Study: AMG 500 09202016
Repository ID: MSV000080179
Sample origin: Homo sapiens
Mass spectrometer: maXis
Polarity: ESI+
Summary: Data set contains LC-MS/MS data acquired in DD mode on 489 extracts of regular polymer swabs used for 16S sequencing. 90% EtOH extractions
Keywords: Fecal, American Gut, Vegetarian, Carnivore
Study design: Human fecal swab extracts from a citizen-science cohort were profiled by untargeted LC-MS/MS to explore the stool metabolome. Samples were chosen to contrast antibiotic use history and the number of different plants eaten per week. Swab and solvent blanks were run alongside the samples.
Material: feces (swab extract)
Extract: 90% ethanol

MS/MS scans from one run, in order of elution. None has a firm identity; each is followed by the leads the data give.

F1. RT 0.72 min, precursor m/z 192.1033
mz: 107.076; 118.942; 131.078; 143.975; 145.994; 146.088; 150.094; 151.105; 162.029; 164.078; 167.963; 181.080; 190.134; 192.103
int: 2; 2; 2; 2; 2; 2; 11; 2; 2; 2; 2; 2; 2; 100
Composition C11H14NO2+; not identified further. A better scan would help confirm this.

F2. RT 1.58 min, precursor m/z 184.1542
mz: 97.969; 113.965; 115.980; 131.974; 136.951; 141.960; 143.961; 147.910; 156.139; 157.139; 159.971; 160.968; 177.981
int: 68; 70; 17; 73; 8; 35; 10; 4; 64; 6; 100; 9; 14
Reads as inorganic or metal-containing ion. Confidence 0.80.

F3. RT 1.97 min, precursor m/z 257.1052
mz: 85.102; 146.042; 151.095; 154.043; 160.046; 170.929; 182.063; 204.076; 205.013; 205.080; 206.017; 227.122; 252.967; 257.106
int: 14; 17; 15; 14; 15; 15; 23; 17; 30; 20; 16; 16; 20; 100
Small ions: 85.102 C6H13+.

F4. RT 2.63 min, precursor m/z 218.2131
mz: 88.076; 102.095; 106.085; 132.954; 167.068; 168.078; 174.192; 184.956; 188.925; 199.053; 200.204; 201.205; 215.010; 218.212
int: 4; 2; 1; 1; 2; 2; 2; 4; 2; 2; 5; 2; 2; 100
Best ion formula, uncertain: C12H28NO2+. A better scan would help confirm this.

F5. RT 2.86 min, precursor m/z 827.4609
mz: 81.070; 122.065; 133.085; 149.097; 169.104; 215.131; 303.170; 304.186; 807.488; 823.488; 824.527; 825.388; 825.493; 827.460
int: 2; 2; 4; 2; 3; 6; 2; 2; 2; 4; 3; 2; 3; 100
Small ions: 149.097 C10H13O+, 81.070 C6H9+.

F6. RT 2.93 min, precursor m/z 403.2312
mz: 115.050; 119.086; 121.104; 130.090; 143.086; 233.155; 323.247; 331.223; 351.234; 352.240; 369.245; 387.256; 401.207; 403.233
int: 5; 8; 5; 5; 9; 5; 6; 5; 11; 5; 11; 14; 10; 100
Neutral losses: H2S to 369.245. Small ions: 143.086 C11H11+, 119.086 C9H11+, 115.050 C4H7N2O2+.

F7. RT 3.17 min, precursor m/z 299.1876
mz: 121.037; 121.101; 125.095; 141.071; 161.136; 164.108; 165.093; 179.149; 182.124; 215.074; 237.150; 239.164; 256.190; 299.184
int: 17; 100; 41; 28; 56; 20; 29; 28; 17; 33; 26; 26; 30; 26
Small ions: 165.093 C10H13O2+, 164.108 C10H14NO+, 121.101 C9H13+.

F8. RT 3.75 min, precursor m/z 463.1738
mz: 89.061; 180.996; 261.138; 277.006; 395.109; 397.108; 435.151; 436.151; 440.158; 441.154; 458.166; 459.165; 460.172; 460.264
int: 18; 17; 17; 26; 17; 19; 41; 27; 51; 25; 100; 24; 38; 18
Small ions: 89.061 C4H9O2+. Often a marker: 89.061 (polyethylene glycol unit); isomers are possible.

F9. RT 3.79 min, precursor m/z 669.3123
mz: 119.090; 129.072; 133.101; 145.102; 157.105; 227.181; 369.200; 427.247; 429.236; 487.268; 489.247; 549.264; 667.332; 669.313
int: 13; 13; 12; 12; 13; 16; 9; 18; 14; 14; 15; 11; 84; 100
Best ion formula, uncertain: C31H50NaO14+. A better scan would help confirm this.

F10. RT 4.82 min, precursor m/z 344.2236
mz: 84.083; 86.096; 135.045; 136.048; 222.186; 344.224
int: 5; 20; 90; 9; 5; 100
[M+H]+ of C21H29NO3; best candidate, uncertain: Piperolein B, O=C(CCCCCCC=Cc1ccc2c(c1)OCO2)N1CCCCC1. Confidence 0.55.
Structure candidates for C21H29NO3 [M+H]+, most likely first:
- Piperolein B, O=C(CCCCCCC=Cc1ccc2c(c1)OCO2)N1CCCCC1 (0.55)
- none of these (0.45)
Fragment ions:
- 344.224 = C21H30NO3+ (precursor)
- 222.186 = C14H24NO+
- 135.045 = C8H7O2+
- 86.096 = C5H12N+

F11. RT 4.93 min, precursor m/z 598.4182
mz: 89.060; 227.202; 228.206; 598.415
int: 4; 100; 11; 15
[M+NH4]+ of C29H56O11; a weak lead is CCCCCCCCCCCC(=O)OCCOCCOCCOCCOCCOCCOCCOCCC(=O)O or something close to it. Confidence 0.52.
Structure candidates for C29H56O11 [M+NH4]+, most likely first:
- CCCCCCCCCCCC(=O)OCCOCCOCCOCCOCCOCCOCCOCCC(=O)O (0.40)
- CCCCCCCCCCCC(=O)OCCOCCOCCOCCOCCOCCOCCOCC(=O)OC (0.11)
- none of these (0.49)
Fragment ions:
- 598.415 = C29H60NO11+ (precursor)
- 227.202 = C14H27O2+
- 89.060 = C4H9O2+

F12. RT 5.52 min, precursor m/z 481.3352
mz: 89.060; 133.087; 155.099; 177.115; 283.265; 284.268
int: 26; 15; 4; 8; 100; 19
Small ions: 133.087 C6H13O3+, 89.060 C4H9O2+. Often a marker: 133.087 (polyethylene glycol unit), 89.060 (polyethylene glycol unit); isomers are possible.

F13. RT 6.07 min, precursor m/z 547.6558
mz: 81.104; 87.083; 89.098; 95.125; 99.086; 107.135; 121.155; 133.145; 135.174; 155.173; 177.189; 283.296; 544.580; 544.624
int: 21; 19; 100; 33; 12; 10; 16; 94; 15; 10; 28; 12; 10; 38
Small ions: 133.145 C5H17N4+.

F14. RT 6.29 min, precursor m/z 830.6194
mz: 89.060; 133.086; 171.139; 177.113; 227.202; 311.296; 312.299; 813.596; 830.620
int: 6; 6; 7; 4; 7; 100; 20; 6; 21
Likely CCCCCCCCCCCCCCCCCC(=O)OCCOCCOCCOCCOCCOCCOCCOCCOCCOCCOCCOCCO or a close isomer (C42H84O14, [M+NH4]+). Likely class: Fatty Acyls. Confidence 0.71.
Structure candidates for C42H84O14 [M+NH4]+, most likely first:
- CCCCCCCCCCCCCCCCCC(=O)OCCOCCOCCOCCOCCOCCOCCOCCOCCOCCOCCOCCO (0.71)
- none of these (0.29)
Fragment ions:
- 830.620 = C42H88NO14+ (precursor)
- 813.596 = C42H85O14+ (NH3 lost)
- 311.296 = C20H39O2+
- 227.202 = C14H27O2+
- 177.113 = C8H17O4+
- 171.139 = C10H19O2+
- 133.086 = C6H13O3+
- 89.060 = C4H9O2+

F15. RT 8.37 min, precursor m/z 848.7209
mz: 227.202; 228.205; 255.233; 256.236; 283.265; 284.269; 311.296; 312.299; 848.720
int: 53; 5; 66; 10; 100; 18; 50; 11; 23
[M+NH4]+ of C48H94O10; a weak lead is CCCCCCCCCCCCCCCCCC(=O)OCCOCCOCCOCCOCCOCCOCCOC(=O)CCCCCCCCCCCCCCC or something close to it. Likely class: Glycerolipids. A better scan would help confirm this. Confidence 0.70.
Structure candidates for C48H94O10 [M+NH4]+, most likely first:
- CCCCCCCCCCCCCCCCCC(=O)OCCOCCOCCOCCOCCOCCOCCOC(=O)CCCCCCCCCCCCCCC (0.70)
- none of these (0.30)
Fragment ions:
- 848.720 = C48H98NO10+ (precursor)
- 311.296 = C20H39O2+
- 283.265 = C18H35O2+
- 255.233 = C16H31O2+
- 227.202 = C14H27O2+

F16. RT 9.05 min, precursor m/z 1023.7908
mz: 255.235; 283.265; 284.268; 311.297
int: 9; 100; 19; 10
Best ion formula, uncertain: C56H111O15+. Confidence 0.66.
Structure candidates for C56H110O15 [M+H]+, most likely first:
- CCCCCCCCCCCCCCCC(=O)OCCOCCOCCOCCOCCOCCOCCOCCOCCOCCOCCOCCOC(=O)CCCCCCCCCCCCCCC (0.48)
- none of these (0.52)
Fragment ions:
- 311.297 = C20H39O2+
- 283.265 = C18H35O2+
- 255.235 = C16H31O2+
